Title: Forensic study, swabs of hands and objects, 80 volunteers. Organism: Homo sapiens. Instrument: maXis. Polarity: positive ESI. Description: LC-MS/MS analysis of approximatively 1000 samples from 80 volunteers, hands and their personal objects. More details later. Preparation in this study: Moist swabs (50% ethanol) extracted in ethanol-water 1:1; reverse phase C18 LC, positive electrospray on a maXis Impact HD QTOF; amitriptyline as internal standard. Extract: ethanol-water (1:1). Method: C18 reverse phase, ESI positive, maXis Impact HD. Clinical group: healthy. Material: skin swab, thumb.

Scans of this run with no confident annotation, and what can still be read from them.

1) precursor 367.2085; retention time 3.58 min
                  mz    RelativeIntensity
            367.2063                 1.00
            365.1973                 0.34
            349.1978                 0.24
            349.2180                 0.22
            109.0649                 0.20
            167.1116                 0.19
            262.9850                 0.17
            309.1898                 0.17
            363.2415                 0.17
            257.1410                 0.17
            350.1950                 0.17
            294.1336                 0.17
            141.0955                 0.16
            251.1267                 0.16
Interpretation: Best ion formula, uncertain: C18H32NaO6+. The call may need more than this one scan. Some main peaks are unassigned, so the spectrum may be mixed.

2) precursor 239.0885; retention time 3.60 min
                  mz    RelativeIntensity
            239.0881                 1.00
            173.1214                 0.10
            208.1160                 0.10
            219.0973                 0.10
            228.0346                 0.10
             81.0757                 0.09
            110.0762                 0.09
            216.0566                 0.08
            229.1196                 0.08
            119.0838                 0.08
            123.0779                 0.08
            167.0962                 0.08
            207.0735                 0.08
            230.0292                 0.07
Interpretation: Best ion formula, uncertain: C10H16NaO5+. Another ion of the same compound would help confirm this.

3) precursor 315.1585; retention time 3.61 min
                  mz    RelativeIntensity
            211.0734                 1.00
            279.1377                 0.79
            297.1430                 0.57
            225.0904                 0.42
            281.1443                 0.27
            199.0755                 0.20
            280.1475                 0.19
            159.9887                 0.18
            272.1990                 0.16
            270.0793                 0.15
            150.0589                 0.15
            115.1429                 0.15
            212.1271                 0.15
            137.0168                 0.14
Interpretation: Ion C19H23O4+, likely [M+H]+ of C19H22O4; structure open. Some main peaks are unassigned, so the spectrum may be mixed.

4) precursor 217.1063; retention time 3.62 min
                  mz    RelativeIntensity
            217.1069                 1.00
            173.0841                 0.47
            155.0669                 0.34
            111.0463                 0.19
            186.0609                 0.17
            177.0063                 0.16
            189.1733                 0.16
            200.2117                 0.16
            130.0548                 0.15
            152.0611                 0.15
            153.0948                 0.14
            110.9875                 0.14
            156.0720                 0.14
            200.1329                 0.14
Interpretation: Best ion formula, uncertain: C10H17O5+. Another ion of the same compound would help confirm this. Some main peaks are unassigned, so the spectrum may be mixed.

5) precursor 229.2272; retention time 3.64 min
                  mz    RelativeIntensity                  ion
            229.2270                 1.00 C13H29N2O+ precursor
            184.1691                 0.48          C11H22NO+
            185.1722                 0.10
            127.1108                 0.06            C8H15O+
            107.0504                 0.02
            110.0034                 0.02
            177.8617                 0.01
            192.9985                 0.01
            121.0575                 0.01
            169.0473                 0.01
            227.0753                 0.01
            226.8986                 0.01
            193.1256                 0.01
            210.0854                 0.01
Interpretation: Tentatively N-[3-(dimethylamino)propyl]octanamide, CCCCCCCC(=O)NCCCN(C)C (C13H28N2O, [M+H]+). The call may need more than this one scan. Confidence 0.52.
Chance of each structure for C13H28N2O [M+H]+: 52% N-[3-(dimethylamino)propyl]octanamide, CCCCCCCC(=O)NCCCN(C)C; 48% other

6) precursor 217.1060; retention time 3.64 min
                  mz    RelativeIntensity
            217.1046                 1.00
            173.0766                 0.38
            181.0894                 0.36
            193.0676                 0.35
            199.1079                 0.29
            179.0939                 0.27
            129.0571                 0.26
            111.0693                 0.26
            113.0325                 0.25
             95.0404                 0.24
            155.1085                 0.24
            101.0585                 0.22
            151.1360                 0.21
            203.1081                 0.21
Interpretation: Best ion formula, uncertain: C10H17O5+. Another ion of the same compound would help confirm this. Some main peaks are unassigned, so the spectrum may be mixed.

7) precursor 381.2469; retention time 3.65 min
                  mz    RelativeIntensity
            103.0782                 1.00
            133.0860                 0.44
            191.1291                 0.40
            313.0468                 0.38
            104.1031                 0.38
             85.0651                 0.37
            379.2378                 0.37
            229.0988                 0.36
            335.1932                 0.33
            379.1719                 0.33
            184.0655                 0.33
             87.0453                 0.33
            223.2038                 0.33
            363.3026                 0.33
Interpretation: Best ion formula, uncertain: C18H37O8+. Some main peaks are unassigned, so the spectrum may be mixed.

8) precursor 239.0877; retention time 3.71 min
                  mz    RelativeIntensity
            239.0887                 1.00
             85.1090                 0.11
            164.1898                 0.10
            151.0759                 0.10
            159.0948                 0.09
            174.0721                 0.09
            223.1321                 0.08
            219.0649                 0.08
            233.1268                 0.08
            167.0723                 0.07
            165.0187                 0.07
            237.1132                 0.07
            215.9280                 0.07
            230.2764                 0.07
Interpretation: Best ion formula, uncertain: C10H16NaO5+. Another ion of the same compound would help confirm this.

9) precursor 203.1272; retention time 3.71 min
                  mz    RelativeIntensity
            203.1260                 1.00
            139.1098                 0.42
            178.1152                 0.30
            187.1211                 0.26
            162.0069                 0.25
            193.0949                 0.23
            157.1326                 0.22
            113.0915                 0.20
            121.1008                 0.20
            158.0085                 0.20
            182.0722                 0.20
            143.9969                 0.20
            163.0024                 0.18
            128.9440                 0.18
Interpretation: Best ion formula, uncertain: C10H19O4+. Some main peaks are unassigned, so the spectrum may be mixed.

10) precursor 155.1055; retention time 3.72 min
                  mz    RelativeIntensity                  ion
            155.1057                 1.00 C9H15O2+ precursor
             95.0850                 0.58             C7H11+
            109.1009                 0.40             C8H13+
             85.0276                 0.35            C4H5O2+
            113.0583                 0.25            C6H9O2+
            101.0592                 0.23            C5H9O2+
             96.0929                 0.22
            127.1132                 0.18
            119.0860                 0.17             C9H11+
             91.0520                 0.15
            137.0955                 0.14            C9H13O+
            113.1002                 0.10
            138.0985                 0.10
            112.0875                 0.09
Interpretation: Ion C9H15O2+, likely [M+H]+ of C9H14O2; structure open. Confidence 0.88.
Chance of each structure for C9H14O2 [M+H]+: 13% 5-pent-1-enyloxolan-2-one, CCCC=CC1CCC(=O)O1; 4% 5-(3-methylbut-1-enyl)oxolan-2-one, CC(C)C=CC1CCC(=O)O1; 83% other

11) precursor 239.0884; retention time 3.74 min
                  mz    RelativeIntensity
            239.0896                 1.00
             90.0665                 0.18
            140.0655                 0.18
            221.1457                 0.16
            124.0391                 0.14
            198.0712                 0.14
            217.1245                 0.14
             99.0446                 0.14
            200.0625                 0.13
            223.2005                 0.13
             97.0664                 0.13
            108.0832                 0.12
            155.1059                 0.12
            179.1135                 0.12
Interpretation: Best ion formula, uncertain: C10H16NaO5+. Another ion of the same compound would help confirm this.

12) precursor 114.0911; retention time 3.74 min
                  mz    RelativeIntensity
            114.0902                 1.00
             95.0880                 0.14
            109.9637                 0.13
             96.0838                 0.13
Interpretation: Composition C6H12NO+; not identified further.

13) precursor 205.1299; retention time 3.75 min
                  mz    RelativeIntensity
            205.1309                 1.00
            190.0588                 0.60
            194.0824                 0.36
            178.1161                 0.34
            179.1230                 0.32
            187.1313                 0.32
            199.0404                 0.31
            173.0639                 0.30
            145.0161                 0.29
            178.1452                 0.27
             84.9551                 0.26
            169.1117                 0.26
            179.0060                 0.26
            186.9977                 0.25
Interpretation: Best ion formula, uncertain: C10H18N2NaO+. Another ion of the same compound would help confirm this. Some main peaks are unassigned, so the spectrum may be mixed.

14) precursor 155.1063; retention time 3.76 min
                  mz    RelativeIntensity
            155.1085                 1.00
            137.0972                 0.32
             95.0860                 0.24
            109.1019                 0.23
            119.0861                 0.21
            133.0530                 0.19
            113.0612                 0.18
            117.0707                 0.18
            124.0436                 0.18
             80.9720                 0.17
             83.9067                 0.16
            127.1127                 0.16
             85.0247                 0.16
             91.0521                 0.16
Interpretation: Neutral losses: 2 H2O to 119.0861, CH2O2 to 109.1019, C2H4O2 to 95.0860. Low-mass fragments fit 109.1019 C8H13+, 95.0860 C7H11+. No formula scored well. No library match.

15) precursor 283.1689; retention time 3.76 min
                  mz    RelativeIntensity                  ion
            107.0487                 1.00             C7H7O+
            283.1684                 0.41
            189.1287                 0.32
            175.1143                 0.15
            147.0812                 0.14
            265.1464                 0.11
            133.0605                 0.10
            108.0530                 0.10
             85.0944                 0.10
            237.1875                 0.09
            235.0980                 0.09
            106.8797                 0.09
            270.1416                 0.09
            221.1768                 0.09
Interpretation: Best ion formula, uncertain: C19H23O2+. Confidence 0.89.

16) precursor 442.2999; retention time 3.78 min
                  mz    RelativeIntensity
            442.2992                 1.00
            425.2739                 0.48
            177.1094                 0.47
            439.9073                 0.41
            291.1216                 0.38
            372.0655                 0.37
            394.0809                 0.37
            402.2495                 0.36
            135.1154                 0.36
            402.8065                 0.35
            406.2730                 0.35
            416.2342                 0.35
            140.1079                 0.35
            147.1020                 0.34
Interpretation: Best ion formula, uncertain: C20H44NO9+. The call may need more than this one scan.

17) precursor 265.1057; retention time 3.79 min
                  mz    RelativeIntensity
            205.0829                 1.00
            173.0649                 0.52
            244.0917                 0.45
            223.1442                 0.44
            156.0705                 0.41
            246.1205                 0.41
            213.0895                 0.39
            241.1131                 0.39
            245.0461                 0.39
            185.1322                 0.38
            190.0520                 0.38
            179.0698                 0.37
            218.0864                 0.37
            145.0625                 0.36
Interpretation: Composition C14H17O5+; not identified further. This scan alone may not settle the call. Some main peaks are unassigned, so the spectrum may be mixed.

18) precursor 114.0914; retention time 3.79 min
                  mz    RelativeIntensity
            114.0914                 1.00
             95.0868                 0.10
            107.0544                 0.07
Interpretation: Composition C6H12NO+; not identified further. This scan alone may not settle the call.

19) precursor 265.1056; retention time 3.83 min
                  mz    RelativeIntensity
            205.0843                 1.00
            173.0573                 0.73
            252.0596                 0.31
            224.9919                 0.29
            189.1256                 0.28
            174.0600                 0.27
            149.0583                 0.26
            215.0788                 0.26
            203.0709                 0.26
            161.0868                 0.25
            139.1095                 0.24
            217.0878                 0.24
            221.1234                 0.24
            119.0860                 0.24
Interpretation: Best ion formula, uncertain: C14H17O5+.

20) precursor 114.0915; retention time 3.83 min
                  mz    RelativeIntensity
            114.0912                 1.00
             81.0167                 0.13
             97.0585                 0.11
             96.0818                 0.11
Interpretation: Composition C6H12NO+; not identified further. This scan alone may not settle the call.

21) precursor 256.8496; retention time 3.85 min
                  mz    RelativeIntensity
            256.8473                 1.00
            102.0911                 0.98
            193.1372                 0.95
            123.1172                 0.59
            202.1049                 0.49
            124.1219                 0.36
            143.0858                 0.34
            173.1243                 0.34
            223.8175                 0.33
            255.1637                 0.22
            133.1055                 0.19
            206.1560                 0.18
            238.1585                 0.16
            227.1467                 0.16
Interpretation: No formula scored well. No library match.

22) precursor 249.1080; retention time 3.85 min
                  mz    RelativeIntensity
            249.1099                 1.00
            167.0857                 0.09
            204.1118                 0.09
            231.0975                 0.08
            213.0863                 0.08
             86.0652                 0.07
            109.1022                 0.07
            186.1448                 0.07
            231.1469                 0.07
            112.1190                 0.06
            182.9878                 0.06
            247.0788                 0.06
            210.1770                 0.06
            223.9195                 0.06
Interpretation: Best ion formula, uncertain: C12H18NaO4+. This scan alone may not settle the call.

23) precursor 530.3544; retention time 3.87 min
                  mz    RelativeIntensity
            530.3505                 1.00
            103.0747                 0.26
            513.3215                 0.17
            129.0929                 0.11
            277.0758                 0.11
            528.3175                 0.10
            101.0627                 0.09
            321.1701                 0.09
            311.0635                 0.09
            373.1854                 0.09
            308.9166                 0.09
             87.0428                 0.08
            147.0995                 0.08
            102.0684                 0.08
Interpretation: Low-mass fragments fit 87.0428 C4H7O2+. No formula scored well. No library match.

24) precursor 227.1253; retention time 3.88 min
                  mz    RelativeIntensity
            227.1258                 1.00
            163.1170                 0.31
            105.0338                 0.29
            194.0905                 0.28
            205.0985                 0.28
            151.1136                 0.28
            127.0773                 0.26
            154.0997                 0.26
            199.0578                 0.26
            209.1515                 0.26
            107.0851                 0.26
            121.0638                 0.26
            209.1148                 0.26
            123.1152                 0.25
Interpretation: Best ion formula, uncertain: C12H19O4+. This scan alone may not settle the call. Some main peaks are unassigned, so the spectrum may be mixed.

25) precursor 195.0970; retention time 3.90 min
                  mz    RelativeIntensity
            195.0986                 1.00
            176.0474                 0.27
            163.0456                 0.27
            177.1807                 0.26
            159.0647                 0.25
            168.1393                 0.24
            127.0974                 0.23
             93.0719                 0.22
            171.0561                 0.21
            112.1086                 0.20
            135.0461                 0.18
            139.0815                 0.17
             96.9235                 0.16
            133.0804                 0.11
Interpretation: Best ion formula, uncertain: C9H16NaO3+. Another ion of the same compound would help confirm this. Some main peaks are unassigned, so the spectrum may be mixed.

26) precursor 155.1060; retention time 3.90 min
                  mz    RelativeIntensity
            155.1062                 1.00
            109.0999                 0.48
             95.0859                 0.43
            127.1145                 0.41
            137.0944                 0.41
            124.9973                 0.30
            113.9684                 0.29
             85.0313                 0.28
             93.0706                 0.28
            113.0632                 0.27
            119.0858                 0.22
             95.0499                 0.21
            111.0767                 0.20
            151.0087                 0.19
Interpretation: Composition C9H15O2+; not identified further.

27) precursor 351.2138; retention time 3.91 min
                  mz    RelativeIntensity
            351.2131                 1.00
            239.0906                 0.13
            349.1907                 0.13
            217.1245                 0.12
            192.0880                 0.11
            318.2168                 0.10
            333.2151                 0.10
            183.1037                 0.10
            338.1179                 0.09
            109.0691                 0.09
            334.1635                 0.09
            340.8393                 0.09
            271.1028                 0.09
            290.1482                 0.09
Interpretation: Best ion formula, uncertain: C18H32NaO5+. Another ion of the same compound would help confirm this.

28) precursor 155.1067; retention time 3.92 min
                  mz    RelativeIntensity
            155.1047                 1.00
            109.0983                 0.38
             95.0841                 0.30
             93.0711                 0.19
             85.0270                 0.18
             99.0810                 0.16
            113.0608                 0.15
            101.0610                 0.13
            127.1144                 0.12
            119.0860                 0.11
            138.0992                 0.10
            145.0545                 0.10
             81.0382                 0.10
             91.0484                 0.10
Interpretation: Composition C9H15O2+; not identified further.

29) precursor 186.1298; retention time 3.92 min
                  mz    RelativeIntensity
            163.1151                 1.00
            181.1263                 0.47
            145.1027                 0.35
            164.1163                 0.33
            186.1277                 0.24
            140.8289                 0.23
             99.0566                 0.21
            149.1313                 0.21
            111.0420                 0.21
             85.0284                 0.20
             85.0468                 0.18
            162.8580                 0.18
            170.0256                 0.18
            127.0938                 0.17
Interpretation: No formula scored well. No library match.
